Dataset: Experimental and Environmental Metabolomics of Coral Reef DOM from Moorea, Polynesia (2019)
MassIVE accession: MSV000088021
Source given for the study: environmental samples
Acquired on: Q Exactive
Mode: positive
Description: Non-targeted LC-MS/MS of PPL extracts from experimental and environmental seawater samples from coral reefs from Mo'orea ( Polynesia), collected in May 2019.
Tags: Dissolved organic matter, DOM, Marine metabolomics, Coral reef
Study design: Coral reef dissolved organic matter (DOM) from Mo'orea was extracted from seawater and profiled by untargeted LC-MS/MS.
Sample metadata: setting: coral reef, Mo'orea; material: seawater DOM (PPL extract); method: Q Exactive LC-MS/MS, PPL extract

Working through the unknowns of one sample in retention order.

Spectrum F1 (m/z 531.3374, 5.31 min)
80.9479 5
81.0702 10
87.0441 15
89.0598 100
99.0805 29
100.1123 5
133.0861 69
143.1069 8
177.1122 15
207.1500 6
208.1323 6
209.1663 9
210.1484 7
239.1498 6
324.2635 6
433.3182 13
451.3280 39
Ion C24H51O12+, likely [M+H]+ of C24H50O12; structure open. Confidence 0.75.
Peak assignments: 81.0702 = C6H9+; 87.0441 = C4H7O2+; 89.0598 = C4H9O2+; 99.0805 = C6H11O+; 133.0861 = C6H13O3+; 143.1069 = C8H15O2+; 177.1122 = C8H17O4+; 239.1498 = C10H23O6+; 451.3280 = C23H47O8+
Chance of each structure for C24H50O12 [M+H]+: CCC(COCCOCCOCCO)(COCCOCCOCCO)COCCOCCOCCO 0.12; OCCOCCOCCOCCOCCOCCCCC(O)COCCOCCOCCOCCO (in silico) 0.05; none of these 0.83

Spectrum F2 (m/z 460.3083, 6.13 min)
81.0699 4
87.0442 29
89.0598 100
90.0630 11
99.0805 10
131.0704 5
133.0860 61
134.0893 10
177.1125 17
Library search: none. Tentative formulas, best first: C24H46NO5S+ (75% of fragment height). Fragments with one fitting formula: 133.0860 C6H13O3+, 99.0805 C6H11O+, 89.0598 C4H9O2+, 87.0442 C4H7O2+.

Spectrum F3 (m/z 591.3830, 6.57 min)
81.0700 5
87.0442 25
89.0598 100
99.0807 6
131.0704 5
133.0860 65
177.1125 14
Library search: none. Formula: undetermined. Fragments with one fitting formula: 133.0860 C6H13O3+, 99.0807 C6H11O+, 89.0598 C4H9O2+, 87.0442 C4H7O2+.

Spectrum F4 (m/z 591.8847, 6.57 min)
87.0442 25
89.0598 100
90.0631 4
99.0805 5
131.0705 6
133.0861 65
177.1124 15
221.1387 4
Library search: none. Formula: undetermined. Fragments with one fitting formula: 133.0861 C6H13O3+, 131.0705 C6H11O3+, 99.0805 C6H11O+, 89.0598 C4H9O2+, 87.0442 C4H7O2+.

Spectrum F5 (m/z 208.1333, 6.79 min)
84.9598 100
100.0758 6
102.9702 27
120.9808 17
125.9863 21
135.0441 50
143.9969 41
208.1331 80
Ion formula C12H18NO2+; adduct and structure open. Much of the strong signal is not assigned to this ion.

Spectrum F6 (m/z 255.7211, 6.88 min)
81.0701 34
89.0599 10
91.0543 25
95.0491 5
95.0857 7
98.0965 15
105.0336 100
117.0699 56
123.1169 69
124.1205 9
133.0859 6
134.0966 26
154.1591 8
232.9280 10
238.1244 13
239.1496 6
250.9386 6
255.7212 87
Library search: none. Formula: undetermined.

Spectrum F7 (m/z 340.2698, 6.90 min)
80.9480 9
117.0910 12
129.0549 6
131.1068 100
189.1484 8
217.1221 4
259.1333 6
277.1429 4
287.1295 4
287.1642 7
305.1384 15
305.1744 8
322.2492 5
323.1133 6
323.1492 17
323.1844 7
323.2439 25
Ion C16H38NO6+, likely [M+NH4]+ of C16H34O6; structure open. Likely class: Organooxygen compounds. Confidence 0.88.
Peak assignments: 117.0910 = C6H13O2+; 129.0549 = C6H9O3+; 131.1068 = C7H15O2+; 323.2439 = C16H35O6+
Chance of each structure for C16H34O6 [M+NH4]+: CCCOCCOCCOCCCOCCOCCOCC 0.04; COCC(C)OCC(C)OCC(C)OCC(C)OCC(C)O 0.04; CCCOCCOCCOCCOCCOCCOCCC 0.03; none of these 0.89

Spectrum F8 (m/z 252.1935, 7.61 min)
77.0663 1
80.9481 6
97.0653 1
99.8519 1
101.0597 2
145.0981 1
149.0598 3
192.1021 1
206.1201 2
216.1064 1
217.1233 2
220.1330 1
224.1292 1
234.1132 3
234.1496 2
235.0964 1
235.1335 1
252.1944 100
Ion formula C13H27NNaO2+; adduct and structure open. This ion alone may not settle the call.

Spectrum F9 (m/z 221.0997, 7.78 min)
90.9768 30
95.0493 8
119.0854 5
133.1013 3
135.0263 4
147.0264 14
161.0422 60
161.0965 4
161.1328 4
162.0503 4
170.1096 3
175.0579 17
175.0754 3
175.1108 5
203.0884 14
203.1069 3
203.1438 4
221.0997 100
Ion C13H17OS+, likely [M+H]+ of C13H16OS; structure open. Confidence 0.88.
Peak assignments: 95.0493 = C6H7O+; 119.0854 = C9H11+; 133.1013 = C10H13+; 135.0263 = C8H7S+; 147.0264 = C9H7S+; 161.0422 = C10H9S+; 161.0965 = C11H13O+; 161.1328 = C12H17+; 175.0579 = C11H11S+; 203.0884 = C13H15S+; 221.0997 = C13H17OS+ precursor

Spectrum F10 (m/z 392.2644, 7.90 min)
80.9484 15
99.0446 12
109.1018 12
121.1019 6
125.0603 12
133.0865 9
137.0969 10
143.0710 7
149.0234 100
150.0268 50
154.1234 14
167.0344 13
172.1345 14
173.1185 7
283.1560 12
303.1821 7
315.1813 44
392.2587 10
Best ion formula, uncertain: C19H38NO7+. Confidence 0.54.
Peak assignments: 99.0446 = C5H7O2+; 109.1018 = C8H13+; 121.1019 = C9H13+; 125.0603 = C7H9O2+; 133.0865 = C6H13O3+; 137.0969 = C9H13O+; 143.0710 = C7H11O3+; 149.0234 = C8H5O3+; 154.1234 = C9H16NO+; 167.0344 = C8H7O4+; 315.1813 = C16H27O6+

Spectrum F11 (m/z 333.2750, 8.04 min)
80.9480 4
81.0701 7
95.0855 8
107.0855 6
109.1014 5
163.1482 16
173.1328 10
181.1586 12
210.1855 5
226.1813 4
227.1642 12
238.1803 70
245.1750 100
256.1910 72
Ion C17H37N2O4+, likely [M+NH4]+ of C17H33NO4; structure open. Confidence 0.72.
Peak assignments: 81.0701 = C6H9+; 95.0855 = C7H11+; 107.0855 = C8H11+; 109.1014 = C8H13+; 163.1482 = C12H19+; 173.1328 = C13H17+; 181.1586 = C12H21O+; 238.1803 = C14H24NO2+; 245.1750 = C13H25O4+; 256.1910 = C14H26NO3+

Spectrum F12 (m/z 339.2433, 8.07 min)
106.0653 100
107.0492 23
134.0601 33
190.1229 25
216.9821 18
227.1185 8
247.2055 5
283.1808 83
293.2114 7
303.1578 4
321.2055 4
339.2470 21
Ion C22H31N2O+, likely [M+H]+ of C22H30N2O; structure open. Confidence 0.86.
Peak assignments: 106.0653 = C7H8N+; 107.0492 = C7H7O+; 134.0601 = C8H8NO+; 190.1229 = C12H16NO+; 227.1185 = C14H15N2O+; 247.2055 = C17H27O+; 283.1808 = C18H23N2O+; 339.2470 = C22H31N2O+ precursor

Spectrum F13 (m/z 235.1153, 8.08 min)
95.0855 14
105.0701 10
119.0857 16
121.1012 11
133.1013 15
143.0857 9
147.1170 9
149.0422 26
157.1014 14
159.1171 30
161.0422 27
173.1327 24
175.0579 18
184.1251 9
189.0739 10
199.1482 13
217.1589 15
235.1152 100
Best ion formula, uncertain: C14H19OS+. Confidence 0.81.
Peak assignments: 95.0855 = C7H11+; 105.0701 = C8H9+; 119.0857 = C9H11+; 121.1012 = C9H13+; 133.1013 = C10H13+; 143.0857 = C11H11+; 147.1170 = C11H15+; 149.0422 = C9H9S+; 157.1014 = C12H13+; 159.1171 = C12H15+; 161.0422 = C10H9S+; 173.1327 = C13H17+; 175.0579 = C11H11S+; 184.1251 = C14H16+•; 189.0739 = C12H13S+; 235.1152 = C14H19OS+ precursor

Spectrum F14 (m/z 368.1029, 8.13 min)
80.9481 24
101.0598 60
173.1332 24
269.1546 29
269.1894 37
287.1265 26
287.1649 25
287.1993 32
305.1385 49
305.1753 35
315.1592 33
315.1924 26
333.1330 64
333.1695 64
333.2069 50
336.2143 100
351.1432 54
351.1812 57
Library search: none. Formula: undetermined. Fragments with one fitting formula: 101.0598 C5H9O2+.

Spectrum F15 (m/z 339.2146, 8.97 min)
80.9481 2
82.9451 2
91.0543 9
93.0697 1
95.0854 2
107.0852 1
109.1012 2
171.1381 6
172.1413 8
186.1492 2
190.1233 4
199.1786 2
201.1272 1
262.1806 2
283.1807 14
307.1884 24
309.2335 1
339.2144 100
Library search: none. Formula: undetermined. Neutral losses: CH4O to 307.1884. Fragments with one fitting formula: 171.1381 C10H19O2+, 109.1012 C8H13+, 107.0852 C8H11+, 95.0854 C7H11+, 93.0697 C7H9+, 91.0543 C7H7+.
